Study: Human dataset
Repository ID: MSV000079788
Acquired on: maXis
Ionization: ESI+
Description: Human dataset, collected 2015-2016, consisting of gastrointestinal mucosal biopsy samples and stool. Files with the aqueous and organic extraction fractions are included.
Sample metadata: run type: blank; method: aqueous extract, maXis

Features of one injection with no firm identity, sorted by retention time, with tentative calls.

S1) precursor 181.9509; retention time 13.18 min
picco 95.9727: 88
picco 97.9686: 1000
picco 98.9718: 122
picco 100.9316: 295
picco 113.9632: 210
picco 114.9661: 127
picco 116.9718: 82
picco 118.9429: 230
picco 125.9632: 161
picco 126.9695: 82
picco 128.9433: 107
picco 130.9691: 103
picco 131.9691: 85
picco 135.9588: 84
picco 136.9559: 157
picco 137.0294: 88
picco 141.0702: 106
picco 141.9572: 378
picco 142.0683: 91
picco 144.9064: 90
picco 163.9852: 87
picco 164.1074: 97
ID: Likely inorganic or metal-containing ion. This scan alone may not settle the call.

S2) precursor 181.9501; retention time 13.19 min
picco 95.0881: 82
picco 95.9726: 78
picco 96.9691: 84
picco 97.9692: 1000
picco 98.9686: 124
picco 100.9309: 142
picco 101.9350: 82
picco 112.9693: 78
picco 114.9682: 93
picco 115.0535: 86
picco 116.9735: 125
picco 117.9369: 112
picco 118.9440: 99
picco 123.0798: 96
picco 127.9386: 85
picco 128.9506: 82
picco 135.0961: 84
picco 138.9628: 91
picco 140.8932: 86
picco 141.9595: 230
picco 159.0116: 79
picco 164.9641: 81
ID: Likely inorganic or metal-containing ion. This scan alone may not settle the call.

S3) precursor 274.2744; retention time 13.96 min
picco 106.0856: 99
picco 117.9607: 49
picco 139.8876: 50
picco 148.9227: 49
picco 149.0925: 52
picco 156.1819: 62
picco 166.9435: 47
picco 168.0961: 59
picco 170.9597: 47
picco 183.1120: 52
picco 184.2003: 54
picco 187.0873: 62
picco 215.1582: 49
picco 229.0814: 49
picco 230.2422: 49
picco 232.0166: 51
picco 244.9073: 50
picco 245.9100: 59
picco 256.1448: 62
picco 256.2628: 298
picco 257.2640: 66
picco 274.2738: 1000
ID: Best ion formula, uncertain: C16H36NO2+.

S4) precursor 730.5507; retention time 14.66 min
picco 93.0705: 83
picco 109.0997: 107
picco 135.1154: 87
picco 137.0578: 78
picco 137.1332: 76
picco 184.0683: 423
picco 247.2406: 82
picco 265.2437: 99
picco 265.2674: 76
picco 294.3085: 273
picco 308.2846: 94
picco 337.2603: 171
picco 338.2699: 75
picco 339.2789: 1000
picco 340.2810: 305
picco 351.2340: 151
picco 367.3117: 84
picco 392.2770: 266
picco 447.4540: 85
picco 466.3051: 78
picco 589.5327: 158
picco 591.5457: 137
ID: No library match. No formula scored well. Precursor loses C2H8NO4P to 589.5327. Small ions: 137.1332 C10H17+, 93.0705 C7H9+.

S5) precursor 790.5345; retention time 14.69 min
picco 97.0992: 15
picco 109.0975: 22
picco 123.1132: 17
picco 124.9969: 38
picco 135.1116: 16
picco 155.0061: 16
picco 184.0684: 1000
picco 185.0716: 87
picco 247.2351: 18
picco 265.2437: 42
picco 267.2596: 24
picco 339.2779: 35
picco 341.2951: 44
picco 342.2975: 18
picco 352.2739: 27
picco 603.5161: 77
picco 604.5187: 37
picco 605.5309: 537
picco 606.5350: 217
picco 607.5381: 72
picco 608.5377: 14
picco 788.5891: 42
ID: Best ion formula, uncertain: C45H77NO8P+. The call may need more than this one scan. Much of the strong signal is not assigned to this ion.

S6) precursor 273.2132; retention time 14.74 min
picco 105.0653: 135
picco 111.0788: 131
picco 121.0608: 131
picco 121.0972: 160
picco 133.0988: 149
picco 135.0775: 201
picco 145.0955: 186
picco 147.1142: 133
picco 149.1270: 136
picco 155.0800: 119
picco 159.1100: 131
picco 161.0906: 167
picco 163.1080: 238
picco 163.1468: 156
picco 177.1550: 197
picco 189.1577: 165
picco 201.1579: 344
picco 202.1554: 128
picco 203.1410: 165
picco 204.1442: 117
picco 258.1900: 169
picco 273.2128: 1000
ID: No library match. No formula scored well. Small ions: 149.1270 C6H17N2O2+.

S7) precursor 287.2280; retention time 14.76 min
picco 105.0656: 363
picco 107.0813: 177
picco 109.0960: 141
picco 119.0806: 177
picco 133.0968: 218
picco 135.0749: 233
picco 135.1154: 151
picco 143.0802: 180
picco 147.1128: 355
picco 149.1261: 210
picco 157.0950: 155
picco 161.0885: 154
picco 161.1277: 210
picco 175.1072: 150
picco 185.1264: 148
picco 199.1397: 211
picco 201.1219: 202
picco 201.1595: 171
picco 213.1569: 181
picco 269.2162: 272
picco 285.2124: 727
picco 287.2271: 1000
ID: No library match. No formula scored well. Precursor loses H2O to 269.2162.

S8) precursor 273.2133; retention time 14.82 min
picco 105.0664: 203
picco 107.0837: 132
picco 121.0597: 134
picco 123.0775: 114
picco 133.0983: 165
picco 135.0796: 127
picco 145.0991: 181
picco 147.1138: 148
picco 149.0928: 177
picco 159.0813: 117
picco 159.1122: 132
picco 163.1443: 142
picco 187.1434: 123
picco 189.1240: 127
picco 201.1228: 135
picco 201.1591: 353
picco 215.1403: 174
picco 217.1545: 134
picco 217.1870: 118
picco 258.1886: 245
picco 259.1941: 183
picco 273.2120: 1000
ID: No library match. No formula scored well.

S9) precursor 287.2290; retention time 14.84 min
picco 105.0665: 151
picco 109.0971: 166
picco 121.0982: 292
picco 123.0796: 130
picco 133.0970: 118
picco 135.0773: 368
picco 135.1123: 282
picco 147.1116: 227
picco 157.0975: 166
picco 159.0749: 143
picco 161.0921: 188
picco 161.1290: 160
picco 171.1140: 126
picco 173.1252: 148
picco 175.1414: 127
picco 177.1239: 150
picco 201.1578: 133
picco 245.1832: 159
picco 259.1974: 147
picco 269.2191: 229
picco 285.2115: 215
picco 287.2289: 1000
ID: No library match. No formula scored well. Precursor loses H2O to 269.2191, C2H4 to 259.1974, C3H6 to 245.1832.

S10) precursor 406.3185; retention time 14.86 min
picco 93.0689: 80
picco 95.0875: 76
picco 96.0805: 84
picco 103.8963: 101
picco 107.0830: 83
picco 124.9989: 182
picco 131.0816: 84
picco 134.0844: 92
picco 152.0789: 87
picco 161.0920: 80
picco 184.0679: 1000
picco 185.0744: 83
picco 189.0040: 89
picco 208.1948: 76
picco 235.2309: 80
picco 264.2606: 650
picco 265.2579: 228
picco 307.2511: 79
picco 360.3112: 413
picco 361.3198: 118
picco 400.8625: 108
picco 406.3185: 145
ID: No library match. No formula scored well. Precursor loses CH2O2 to 360.3112. Small ions: 96.0805 C6H10N+.

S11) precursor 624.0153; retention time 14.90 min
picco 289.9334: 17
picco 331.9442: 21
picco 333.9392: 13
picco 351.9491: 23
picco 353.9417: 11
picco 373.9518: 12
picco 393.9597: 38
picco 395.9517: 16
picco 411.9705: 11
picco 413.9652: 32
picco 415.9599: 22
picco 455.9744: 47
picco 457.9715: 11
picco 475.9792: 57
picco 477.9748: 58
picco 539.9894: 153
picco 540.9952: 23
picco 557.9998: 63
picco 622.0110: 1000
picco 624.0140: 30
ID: Likely inorganic or metal-containing ion.

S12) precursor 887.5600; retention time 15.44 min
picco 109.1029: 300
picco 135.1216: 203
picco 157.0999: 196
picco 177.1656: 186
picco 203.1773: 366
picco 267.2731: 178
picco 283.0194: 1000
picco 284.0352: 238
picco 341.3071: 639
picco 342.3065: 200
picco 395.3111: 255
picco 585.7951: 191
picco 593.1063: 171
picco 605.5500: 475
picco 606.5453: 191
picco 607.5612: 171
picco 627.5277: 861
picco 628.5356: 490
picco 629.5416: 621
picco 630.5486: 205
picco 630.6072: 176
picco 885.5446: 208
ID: A weak lead: PI 36:1, C45H85O13P, [M+Na]+.
Annotated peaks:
  157.0999: C12H13+

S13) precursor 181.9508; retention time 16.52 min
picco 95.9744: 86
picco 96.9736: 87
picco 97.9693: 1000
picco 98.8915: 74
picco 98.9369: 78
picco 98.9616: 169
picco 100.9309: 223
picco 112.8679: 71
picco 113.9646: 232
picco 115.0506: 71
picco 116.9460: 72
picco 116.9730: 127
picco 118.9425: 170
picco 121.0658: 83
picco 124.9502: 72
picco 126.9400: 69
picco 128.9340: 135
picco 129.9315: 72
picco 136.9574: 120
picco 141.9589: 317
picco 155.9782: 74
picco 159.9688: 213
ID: Likely inorganic or metal-containing ion. This scan alone may not settle the call.

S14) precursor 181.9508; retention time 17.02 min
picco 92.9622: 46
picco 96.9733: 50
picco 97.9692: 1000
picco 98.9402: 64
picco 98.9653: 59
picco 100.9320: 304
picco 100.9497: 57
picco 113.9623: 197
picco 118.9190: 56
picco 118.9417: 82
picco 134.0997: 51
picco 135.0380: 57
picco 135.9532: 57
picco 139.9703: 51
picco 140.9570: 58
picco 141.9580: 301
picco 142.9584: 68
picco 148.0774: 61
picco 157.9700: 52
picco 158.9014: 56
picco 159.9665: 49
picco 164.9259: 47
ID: Likely inorganic or metal-containing ion.

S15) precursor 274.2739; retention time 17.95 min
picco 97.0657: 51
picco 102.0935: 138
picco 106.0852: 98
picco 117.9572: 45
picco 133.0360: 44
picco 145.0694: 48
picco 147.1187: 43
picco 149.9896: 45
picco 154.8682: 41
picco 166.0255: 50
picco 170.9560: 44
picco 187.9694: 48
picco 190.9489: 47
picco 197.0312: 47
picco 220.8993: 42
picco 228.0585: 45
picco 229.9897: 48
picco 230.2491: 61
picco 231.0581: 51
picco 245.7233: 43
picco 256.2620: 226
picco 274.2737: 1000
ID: Composition C16H36NO2+; not identified further.

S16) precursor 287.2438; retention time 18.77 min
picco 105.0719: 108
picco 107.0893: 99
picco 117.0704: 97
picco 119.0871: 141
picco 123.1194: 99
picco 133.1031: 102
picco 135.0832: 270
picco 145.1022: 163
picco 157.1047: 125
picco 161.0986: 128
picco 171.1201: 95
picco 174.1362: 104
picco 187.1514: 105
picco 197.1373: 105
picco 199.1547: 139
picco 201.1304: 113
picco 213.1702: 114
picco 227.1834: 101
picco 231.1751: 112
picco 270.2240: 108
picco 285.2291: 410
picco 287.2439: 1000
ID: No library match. No formula scored well.

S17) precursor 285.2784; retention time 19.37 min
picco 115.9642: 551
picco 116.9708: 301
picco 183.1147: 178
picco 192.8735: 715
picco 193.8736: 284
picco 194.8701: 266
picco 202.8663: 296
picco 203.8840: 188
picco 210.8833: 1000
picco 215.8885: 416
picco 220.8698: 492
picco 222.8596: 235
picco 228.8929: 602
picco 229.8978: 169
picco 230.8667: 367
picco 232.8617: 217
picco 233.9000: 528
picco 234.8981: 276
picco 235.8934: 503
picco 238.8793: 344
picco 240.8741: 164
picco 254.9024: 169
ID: Likely inorganic or metal-containing ion.

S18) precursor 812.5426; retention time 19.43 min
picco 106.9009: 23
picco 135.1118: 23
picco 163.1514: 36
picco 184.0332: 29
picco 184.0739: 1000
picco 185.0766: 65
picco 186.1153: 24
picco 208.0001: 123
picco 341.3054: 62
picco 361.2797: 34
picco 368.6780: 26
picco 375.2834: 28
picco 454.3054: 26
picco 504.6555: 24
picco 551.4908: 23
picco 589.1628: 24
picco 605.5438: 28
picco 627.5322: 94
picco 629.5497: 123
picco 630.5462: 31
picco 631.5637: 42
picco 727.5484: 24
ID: C44H79NO10P+; most likely C44H78NO10P as [M+H]+. No structure assigned. Class: Glycerophospholipids.
Annotated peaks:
  631.5637: C41H75O4+
  629.5497: C41H73O4+
  627.5322: C41H71O4+
  341.3054: C21H41O3+
  208.0001: C5H7NO6P+
